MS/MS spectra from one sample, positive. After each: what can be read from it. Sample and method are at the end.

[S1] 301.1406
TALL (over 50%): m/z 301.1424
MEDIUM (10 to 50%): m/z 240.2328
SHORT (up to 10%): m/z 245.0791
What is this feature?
The ion is C16H22NaO4+. This ion alone may not settle the call. It comes off at 353 s.

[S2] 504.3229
TALL (over 50%): m/z 375.1721 [C21H28O4P+], 431.2345 [C25H36O4P+]
MEDIUM (10 to 50%): m/z 487.2972 [C29H44O4P+]
SHORT (up to 10%): m/z 319.1094 [C17H20O4P+]
Annotation?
Ion formula probably C29H47NO4P+. Estimated probability 0.59. It comes off at 357 s.
Chance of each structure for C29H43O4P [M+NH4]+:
- CC(C)(C)c1cc2c(c(C(C)(C)C)c1)OP(=O)(O)Oc1c(cc(C(C)(C)C)cc1C(C)(C)C)C2 (0.47)
- none of these (0.53)

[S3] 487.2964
TALL (over 50%): m/z 375.1723 [C21H28O4P+]
MEDIUM (10 to 50%): m/z 319.1095 [C17H20O4P+], 431.2347 [C25H36O4P+]
What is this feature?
[M+H]+ of C29H43O4P; best candidate, uncertain: CC(C)(C)c1cc2c(c(C(C)(C)C)c1)OP(=O)(O)Oc1c(cc(C(C)(C)C)cc1C(C)(C)C)C2. Likely class: Organic phosphoric acids and derivatives. Estimated probability 0.54. It comes off at 358 s.
Chance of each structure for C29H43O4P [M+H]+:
- CC(C)(C)c1cc2c(c(C(C)(C)C)c1)OP(=O)(O)Oc1c(cc(C(C)(C)C)cc1C(C)(C)C)C2 (0.54)
- CC(C)(C)c1ccc2c(C(C)(C)C)c1Cc1c(C(C)(C)C)ccc(c1C(C)(C)C)OP(=O)(O)O2 (0.04)
- COP1(=O)Oc2c(cc(C(C)(C)C)cc2C(C)(C)C)-c2cc(C(C)(C)C)cc(C(C)(C)C)c2O1 (0.04)
- CC(C)(C)c1cc2c(c(C(C)(C)C)c1)Cc1c(cc(C(C)(C)C)cc1C(C)(C)C)OP(=O)(O)O2 (0.04)
- none of these (0.34)

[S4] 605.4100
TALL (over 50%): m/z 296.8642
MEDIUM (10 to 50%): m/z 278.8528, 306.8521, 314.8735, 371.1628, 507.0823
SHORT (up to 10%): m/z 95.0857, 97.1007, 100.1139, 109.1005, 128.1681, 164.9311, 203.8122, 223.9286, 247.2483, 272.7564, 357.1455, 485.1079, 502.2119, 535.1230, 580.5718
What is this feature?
Small ions: 97.1007 C7H13+, 95.0857 C7H11+. No confident formula. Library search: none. It comes off at 367 s.

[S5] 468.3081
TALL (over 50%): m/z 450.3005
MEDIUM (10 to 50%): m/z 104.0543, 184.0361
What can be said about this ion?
The ion is C22H47NO7P+. A better scan would help confirm this. It comes off at 372 s.

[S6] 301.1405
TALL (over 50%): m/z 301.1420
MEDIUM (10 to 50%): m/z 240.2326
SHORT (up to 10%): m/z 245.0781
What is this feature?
The ion is C16H22NaO4+. This ion alone may not settle the call. It comes off at 381 s.

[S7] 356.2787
TALL (over 50%): m/z 227.1278 [C12H19O4+]
MEDIUM (10 to 50%): m/z 121.0648 [C8H9O+], 133.0860, 165.0912 [C10H13O2+], 267.9995, 285.0099, 286.0100, 311.2947, 339.2350
SHORT (up to 10%): m/z 95.0853 [C7H11+], 109.1013, 121.1008, 123.1165, 137.1328, 139.0752, 147.0807 [C10H11O+], 151.1476, 157.1052, 209.1171, 266.9995, 279.2124, 321.2218, 340.0388
Which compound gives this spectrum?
[M+NH4]+ of C20H34O4; best candidate, uncertain: CC(C)(C)CC(C)(C)c1ccc(OCCOCCOCCO)cc1. Estimated probability 0.69. It comes off at 385 s.
Chance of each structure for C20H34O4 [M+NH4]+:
- CC(C)(C)CC(C)(C)c1ccc(OCCOCCOCCO)cc1 (0.69)
- CCCCCC(C)(C)c1ccc(OCCOCCOCCO)cc1 (0.03)
- none of these (0.28)

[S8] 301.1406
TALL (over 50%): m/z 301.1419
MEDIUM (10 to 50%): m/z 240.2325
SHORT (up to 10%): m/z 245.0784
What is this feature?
The ion is C16H22NaO4+. This ion alone may not settle the call. It comes off at 390 s.

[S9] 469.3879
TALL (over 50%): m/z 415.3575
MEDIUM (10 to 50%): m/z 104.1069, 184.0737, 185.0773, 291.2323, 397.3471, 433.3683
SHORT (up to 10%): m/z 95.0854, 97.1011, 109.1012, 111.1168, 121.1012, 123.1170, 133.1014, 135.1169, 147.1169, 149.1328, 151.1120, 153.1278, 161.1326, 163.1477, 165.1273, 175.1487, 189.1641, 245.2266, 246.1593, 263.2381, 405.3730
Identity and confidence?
Mass differences fit 2 H2O to 433.3683, 3 H2O to 415.3575. Small ions: 161.1326 C12H17+, 153.1278 C10H17O+, 149.1328 C11H17+, 147.1169 C11H15+, 135.1169 C10H15+, 133.1014 C10H13+, 123.1170 C9H15+, 121.1012 C9H13+, 111.1168 C8H15+, 109.1012 C8H13+, 104.1069 C5H14NO+, 97.1011 C7H13+, 95.0854 C7H11+. No confident formula. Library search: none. It comes off at 394 s.

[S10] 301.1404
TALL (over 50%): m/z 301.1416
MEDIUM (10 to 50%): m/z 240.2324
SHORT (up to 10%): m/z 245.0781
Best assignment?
The ion is C16H22NaO4+. This ion alone may not settle the call. It comes off at 402 s.

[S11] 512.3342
TALL (over 50%): m/z 104.1069 [C5H14NO+], 184.0735 [C5H15NO4P+]
MEDIUM (10 to 50%): m/z 494.3246 [C24H49NO7P+], 512.3346 [precursor]
SHORT (up to 10%): m/z 124.9999, 258.1101 [C8H21NO6P+], 329.2690
What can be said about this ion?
Tentatively the lipid LPC 16:0;O (C24H50NO8P, [M+H]+). Estimated probability 0.99. It comes off at 403 s.

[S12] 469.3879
TALL (over 50%): m/z 415.3571 [C28H47O2+]
MEDIUM (10 to 50%): m/z 291.2321, 397.3463 [C28H45O+], 433.3672 [C28H49O3+]
SHORT (up to 10%): m/z 95.0853 [C7H11+], 97.1010 [C7H13+], 107.0854 [C8H11+], 109.1011 [C8H13+], 111.1168 [C8H15+], 119.0858 [C9H11+], 121.1012 [C9H13+], 123.1169 [C9H15+], 133.1013 [C10H13+], 135.1172 [C10H15+], 147.1169 [C11H15+], 149.1324 [C11H17+], 151.1117 [C10H15O+], 153.1273 [C10H17O+], 161.1327 [C12H17+], 163.1479 [C12H19+], 167.1432 [C11H19O+], 175.1481 [C13H19+], 245.2259 [C18H29+], 246.1589, 263.2368 [C18H31O+], 331.3369 [C24H43+], 349.3458 [C24H45O+], 405.3732 [C27H49O2+]
Identity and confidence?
Ion C28H53O5+, likely [M+H]+ of C28H52O5; structure open. Estimated probability 0.71. It comes off at 407 s.

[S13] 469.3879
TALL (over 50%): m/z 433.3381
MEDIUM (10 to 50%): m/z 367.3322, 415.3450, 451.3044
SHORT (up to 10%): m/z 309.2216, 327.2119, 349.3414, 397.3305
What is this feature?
Ion formula probably C28H53O5+. A better scan would help confirm this. Much of the strong signal is not assigned to this ion. It comes off at 408 s.

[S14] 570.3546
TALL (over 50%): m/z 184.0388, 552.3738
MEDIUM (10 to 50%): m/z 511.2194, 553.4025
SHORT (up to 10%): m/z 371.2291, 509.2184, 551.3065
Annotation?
The ion is C30H53NO7P+. A better scan would help confirm this. Much of the strong signal is not assigned to this ion. It comes off at 409 s.

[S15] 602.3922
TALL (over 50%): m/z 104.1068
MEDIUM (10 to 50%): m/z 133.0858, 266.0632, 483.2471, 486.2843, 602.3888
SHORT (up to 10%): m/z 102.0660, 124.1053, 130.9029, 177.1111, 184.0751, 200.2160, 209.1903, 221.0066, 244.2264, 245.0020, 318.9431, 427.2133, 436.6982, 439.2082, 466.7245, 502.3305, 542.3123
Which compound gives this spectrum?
Small ions: 133.0858 C6H13O3+, 104.1068 C5H14NO+. No confident formula. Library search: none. It comes off at 410 s.

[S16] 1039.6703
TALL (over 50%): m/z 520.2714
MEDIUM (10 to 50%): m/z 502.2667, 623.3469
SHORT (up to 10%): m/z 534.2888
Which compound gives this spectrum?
Ion formula probably C52H101N2O14P2+. A better scan would help confirm this. Much of the strong signal is not assigned to this ion. It comes off at 412 s.

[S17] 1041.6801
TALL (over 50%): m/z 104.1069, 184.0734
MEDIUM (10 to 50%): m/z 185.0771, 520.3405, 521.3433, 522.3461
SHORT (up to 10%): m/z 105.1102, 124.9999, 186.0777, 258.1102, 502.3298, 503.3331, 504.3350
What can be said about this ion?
Ion formula probably C52H101N2O14P2+. The selected precursor is its M+2 isotope peak. Estimated probability 0.65. It comes off at 415 s.

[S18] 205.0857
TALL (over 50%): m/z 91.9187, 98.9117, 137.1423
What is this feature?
Ion formula probably C12H13O3+. It comes off at 424 s.

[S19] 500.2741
TALL (over 50%): m/z 457.2328 [C21H39NaO7P+]
MEDIUM (10 to 50%): m/z 439.2222 [C21H37NaO6P+]
SHORT (up to 10%): m/z 120.9661, 145.9979, 195.0031, 337.2741 [C21H37O3+]
Annotation?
Tentatively the lipid LPE 18:2 (C23H44NO7P, [M+Na]+). Estimated probability 0.53. It comes off at 425 s.

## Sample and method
Sample origin: Homo sapiens
MS platform: LTQ Velos ETD
Preparation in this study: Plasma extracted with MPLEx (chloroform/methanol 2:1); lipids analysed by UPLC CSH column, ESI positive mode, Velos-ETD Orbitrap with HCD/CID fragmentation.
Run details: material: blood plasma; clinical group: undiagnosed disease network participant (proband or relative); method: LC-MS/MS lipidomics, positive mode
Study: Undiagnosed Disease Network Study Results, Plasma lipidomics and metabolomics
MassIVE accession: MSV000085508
